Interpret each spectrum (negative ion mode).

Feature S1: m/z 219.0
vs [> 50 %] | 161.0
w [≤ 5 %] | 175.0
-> Best ion formula, uncertain: C8H5Cl2O3-. This scan alone may not settle the call. Elutes at 644 s. CE 35.

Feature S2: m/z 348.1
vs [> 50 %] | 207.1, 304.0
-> Best ion formula, uncertain: C16H18N3O4S-. This scan alone may not settle the call. Elutes at 644 s. CE 35.

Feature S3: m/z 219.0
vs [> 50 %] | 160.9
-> Best ion formula, uncertain: C8H5Cl2O3-. This scan alone may not settle the call. Elutes at 641 s. CE 35.

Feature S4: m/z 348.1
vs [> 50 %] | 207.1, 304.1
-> [M-H]- of C16H19N3O4S; a weak lead is Ampicillin, CC1(C)SC2C(NC(=O)C(N)c3ccccc3)C(=O)N2C1C(=O)O or something close to it. This scan alone may not settle the call. Elutes at 641 s. CE 35.
Chance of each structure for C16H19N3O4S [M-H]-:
0.56 Ampicillin, CC1(C)SC2C(NC(=O)C(N)c3ccccc3)C(=O)N2C1C(=O)O
0.06 CC1(C)SC2CN(NC(=O)Cc3ccccc3)C(=O)N2C1C(=O)O
0.06 Penicillin T, CC1(C)SC2C(NC(=O)Cc3ccc(N)cc3)C(=O)N2C1C(=O)O
0.04 cephradine, CC1=C(C(=O)O)N2C(=O)C(NC(=O)C(N)C3=CCC=CC3)C2SC1
0.28 none of these

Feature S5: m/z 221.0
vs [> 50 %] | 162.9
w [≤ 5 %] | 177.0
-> Composition C8H5Cl2O3-; not identified further. What was isolated is the M+2 isotope of that ion. Elutes at 643 s. CE 35.

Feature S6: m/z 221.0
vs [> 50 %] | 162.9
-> Best ion formula, uncertain: C8H5Cl2O3-. What was isolated is the M+2 isotope of that ion. Elutes at 642 s. CE 35.

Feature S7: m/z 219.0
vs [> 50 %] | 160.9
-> Best ion formula, uncertain: C8H5Cl2O3-. Elutes at 643 s. CE 35.

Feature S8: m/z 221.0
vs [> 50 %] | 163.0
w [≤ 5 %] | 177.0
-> Composition C8H5Cl2O3-; not identified further. What was isolated is the M+2 isotope of that ion. Elutes at 645 s. CE 35.

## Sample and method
Listed for the study as a whole: Jatropha curcas, blank sample
Instrument: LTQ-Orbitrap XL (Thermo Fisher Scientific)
Sample metadata: isolate: KDRI2022_SE15_JC0004; tissue: fruit; organism: Jatropha curcas; dev stage: stage 4
Project: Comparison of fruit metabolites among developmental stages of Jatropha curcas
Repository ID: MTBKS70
